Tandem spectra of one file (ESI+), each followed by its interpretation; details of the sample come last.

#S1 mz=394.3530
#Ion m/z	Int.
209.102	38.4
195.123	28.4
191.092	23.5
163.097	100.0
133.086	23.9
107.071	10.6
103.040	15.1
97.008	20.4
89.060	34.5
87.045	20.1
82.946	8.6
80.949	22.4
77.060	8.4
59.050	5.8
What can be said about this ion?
Likely formula C21H44O5 ([M+NH4]+, ion C21H48NO5+). Class: Organooxygen compounds. This scan alone may not settle the call. The spectrum may be mixed. It comes off at 2.2 min. Collision energy 27.5.
Structure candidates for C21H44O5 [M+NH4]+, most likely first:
  2-[2-[2-(2-tridecoxyethoxy)ethoxy]ethoxy]ethanol, CCCCCCCCCCCCCOCCOCCOCCOCCO (18%)
  CCCCCCCCCCCC(C)OCCOCCOCCOCCO (in silico) (3%)
  something else (79%)
Peaks:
  59.050 = C3H7O+
  77.060 = C3H9O2+
  87.045 = C4H7O2+
  103.040 = C4H7O3+
  107.071 = C4H11O3+
  163.097 = C7H15O4+
  195.123 = C8H19O5+

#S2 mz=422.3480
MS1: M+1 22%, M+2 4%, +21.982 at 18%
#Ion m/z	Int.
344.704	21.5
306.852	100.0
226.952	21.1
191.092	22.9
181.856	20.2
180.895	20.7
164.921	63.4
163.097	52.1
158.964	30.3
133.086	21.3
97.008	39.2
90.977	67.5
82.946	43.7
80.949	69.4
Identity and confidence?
Ion formula probably C22H48NO6+. This ion alone may not settle the call. Much of the strong signal is not assigned to this ion. It comes off at 2.2 min. Collision energy 27.5.

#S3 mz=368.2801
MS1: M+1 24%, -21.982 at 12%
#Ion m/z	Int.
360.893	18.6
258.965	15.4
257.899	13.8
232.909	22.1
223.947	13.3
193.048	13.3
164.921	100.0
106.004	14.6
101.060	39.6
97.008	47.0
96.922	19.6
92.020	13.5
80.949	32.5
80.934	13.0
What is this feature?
Ion formula probably C21H38NO4+. This scan alone may not settle the call. Much of the strong signal is not assigned to this ion. It comes off at 2.2 min. Collision energy 27.5.

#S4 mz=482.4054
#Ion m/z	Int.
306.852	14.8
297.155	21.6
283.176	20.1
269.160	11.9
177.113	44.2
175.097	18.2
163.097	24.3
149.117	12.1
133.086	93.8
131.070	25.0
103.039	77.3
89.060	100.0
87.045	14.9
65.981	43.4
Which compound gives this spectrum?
Ion formula probably C25H56NO7+. The spectrum may be mixed. It comes off at 2.2 min. Collision energy 27.5.
Structure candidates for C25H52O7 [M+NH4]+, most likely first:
  CCCCCCCCCCCCCOCCOCCOCCOCCOCCOCCO (26%)
  CCCCCCCCCCCC(C)OCCOCCOCCOCCOCCOCCO (in silico) (3%)
  something else (71%)
Peaks:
  87.045 = C4H7O2+
  103.039 = C4H7O3+
  131.070 = C6H11O3+
  149.117 = C7H17O3+
  163.097 = C7H15O4+
  175.097 = C8H15O4+
  269.160 = C11H25O7+
  283.176 = C12H27O7+

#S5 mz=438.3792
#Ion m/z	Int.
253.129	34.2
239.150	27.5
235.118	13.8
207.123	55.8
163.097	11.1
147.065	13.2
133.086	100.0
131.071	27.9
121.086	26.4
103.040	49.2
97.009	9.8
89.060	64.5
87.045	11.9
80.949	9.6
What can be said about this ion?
Ion formula probably C23H52NO6+. This scan alone may not settle the call. The spectrum may be mixed. It comes off at 2.1 min. Collision energy 27.5.
Structure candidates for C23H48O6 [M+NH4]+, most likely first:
  2-[2-[2-[2-(2-tridecoxyethoxy)ethoxy]ethoxy]ethoxy]ethanol, CCCCCCCCCCCCCOCCOCCOCCOCCOCCO (25%)
  CCCCCCCCC(CCCC)OCCOCCOCCOCCOCCO (3%)
  CCCCCCCC(CCCCC)OCCOCCOCCOCCOCCO (3%)
  something else (69%)
Peaks:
  87.045 = C4H7O2+
  103.040 = C4H7O3+
  121.086 = C5H13O3+
  131.071 = C6H11O3+
  147.065 = C6H11O4+
  163.097 = C7H15O4+
  207.123 = C9H19O5+
  239.150 = C10H23O6+

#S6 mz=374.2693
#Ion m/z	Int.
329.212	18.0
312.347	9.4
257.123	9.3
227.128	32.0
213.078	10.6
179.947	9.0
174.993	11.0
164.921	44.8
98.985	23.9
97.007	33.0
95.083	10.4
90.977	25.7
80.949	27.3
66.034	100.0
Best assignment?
By mass alone: 66.034 C4H4N+. The spectrum may be mixed. It comes off at 2.2 min. Collision energy 27.5.

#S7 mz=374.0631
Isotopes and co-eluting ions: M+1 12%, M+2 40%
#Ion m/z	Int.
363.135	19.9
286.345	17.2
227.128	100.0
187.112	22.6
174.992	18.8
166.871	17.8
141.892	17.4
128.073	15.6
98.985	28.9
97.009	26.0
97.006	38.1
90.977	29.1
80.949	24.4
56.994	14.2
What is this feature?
Likely inorganic or metal-containing ion. This scan alone may not settle the call. It comes off at 2.2 min. Collision energy 27.5.

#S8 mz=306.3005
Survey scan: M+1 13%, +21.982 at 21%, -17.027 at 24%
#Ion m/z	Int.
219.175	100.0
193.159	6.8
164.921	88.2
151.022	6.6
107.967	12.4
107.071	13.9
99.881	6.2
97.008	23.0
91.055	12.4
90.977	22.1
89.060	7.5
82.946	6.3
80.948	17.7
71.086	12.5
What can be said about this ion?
Ion formula probably C17H40NO3+. This scan alone may not settle the call. Much of the strong signal is not assigned to this ion. It comes off at 2.2 min. Collision energy 27.5.

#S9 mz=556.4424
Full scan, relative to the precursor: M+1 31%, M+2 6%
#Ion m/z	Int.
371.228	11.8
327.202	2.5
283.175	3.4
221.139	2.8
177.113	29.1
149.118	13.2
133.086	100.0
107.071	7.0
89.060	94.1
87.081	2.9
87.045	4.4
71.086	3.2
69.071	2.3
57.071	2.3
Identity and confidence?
[M+NH4]+ of C28H58O9; probably Octaethylene glycol monododecyl ether, CCCCCCCCCCCCOCCOCCOCCOCCOCCOCCOCCOCCO or a near isomer. Class: Organooxygen compounds. It comes off at 2.2 min. Collision energy 27.5.
Structure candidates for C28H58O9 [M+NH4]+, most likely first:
  Octaethylene glycol monododecyl ether, CCCCCCCCCCCCOCCOCCOCCOCCOCCOCCOCCOCCO (70%)
  something else (30%)
Peaks:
  87.045 = C4H7O2+
  89.060 = C4H9O2+
  107.071 = C4H11O3+
  133.086 = C6H13O3+
  149.118 = C7H17O3+
  177.113 = C8H17O4+
  371.228 = C16H35O9+

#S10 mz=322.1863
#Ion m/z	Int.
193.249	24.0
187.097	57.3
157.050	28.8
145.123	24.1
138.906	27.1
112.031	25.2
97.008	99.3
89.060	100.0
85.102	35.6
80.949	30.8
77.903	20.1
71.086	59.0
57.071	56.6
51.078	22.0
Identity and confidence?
Ion formula probably C14H28NO7+. The call may need more than this one scan. The spectrum may be mixed. It comes off at 2.2 min. Collision energy 27.5.
Peaks:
  57.071 = C4H9+
  71.086 = C5H11+
  85.102 = C6H13+
  89.060 = C4H9O2+
  145.123 = C8H17O2+
  157.050 = C7H9O4+
  187.097 = C9H15O4+

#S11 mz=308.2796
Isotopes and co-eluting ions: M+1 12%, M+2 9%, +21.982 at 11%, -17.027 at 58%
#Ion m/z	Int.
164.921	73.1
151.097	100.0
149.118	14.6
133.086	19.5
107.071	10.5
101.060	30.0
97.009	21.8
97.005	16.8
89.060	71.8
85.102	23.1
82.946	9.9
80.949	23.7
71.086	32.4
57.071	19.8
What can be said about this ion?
Likely formula C16H34O4 ([M+NH4]+, ion C16H38NO4+). Class: Organooxygen compounds. It comes off at 2.1 min. Collision energy 27.5.
Structure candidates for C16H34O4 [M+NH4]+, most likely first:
  2-[2-(2-decoxyethoxy)ethoxy]ethanol, CCCCCCCCCCOCCOCCOCCO (21%)
  2-[2-(2-decan-2-yloxyethoxy)ethoxy]ethanol, CCCCCCCCC(C)OCCOCCOCCO (16%)
  2-[2-[2-(3-methylnonoxy)ethoxy]ethoxy]ethanol, CCCCCCC(C)CCOCCOCCOCCO (3%)
  2-[2-(2-decan-3-yloxyethoxy)ethoxy]ethanol, CCCCCCCC(CC)OCCOCCOCCO (3%)
  something else (57%)
Peaks:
  57.071 = C4H9+
  71.086 = C5H11+
  85.102 = C6H13+
  101.060 = C5H9O2+
  107.071 = C4H11O3+
  149.118 = C7H17O3+
  151.097 = C6H15O4+

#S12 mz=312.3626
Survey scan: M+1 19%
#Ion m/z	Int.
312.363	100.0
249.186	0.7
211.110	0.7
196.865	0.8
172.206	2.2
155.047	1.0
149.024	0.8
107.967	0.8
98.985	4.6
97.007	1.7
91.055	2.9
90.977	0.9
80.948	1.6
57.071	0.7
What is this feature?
By mass alone: 172.206 C11H26N+, 91.055 C7H7+. It comes off at 2.2 min. Collision energy 27.5.

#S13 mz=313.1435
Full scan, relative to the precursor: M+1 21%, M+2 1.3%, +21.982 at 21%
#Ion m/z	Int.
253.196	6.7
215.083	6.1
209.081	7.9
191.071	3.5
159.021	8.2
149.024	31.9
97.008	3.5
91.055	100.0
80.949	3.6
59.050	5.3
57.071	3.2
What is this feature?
[M+H]+ of C19H20O4; probably Benzyl butyl phthalate, CCCCOC(=O)c1ccccc1C(=O)OCc1ccccc1 or a near isomer. Class: Benzene and substituted derivatives. It comes off at 2.2 min. Collision energy 27.5.
Structure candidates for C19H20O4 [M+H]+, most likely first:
  Benzyl butyl phthalate, CCCCOC(=O)c1ccccc1C(=O)OCc1ccccc1 (83%)
  something else (17%)
Peaks:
  59.050 = C3H7O+
  91.055 = C7H7+
  149.024 = C8H5O3+
  209.081 = C11H13O4+

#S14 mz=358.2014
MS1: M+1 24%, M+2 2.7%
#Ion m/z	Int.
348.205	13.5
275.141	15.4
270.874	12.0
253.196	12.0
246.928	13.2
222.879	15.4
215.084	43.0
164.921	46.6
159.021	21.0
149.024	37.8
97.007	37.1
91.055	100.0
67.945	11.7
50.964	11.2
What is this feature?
Ion formula C21H28NO4+; adduct and structure open. This scan alone may not settle the call. Much of the strong signal is not assigned to this ion. It comes off at 2.3 min. Collision energy 27.5.

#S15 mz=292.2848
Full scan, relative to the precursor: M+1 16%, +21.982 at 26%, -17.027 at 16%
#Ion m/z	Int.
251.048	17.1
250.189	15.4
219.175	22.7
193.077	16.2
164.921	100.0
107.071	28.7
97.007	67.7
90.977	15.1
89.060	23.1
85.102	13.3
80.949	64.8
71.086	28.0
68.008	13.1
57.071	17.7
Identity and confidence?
Ion formula probably C16H38NO3+. Much of the strong signal is not assigned to this ion. It comes off at 2.2 min. Collision energy 27.5.

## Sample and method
MS platform: Thermo Q Exactive Orbitrap
Method: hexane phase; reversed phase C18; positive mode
Run type: blank
Title: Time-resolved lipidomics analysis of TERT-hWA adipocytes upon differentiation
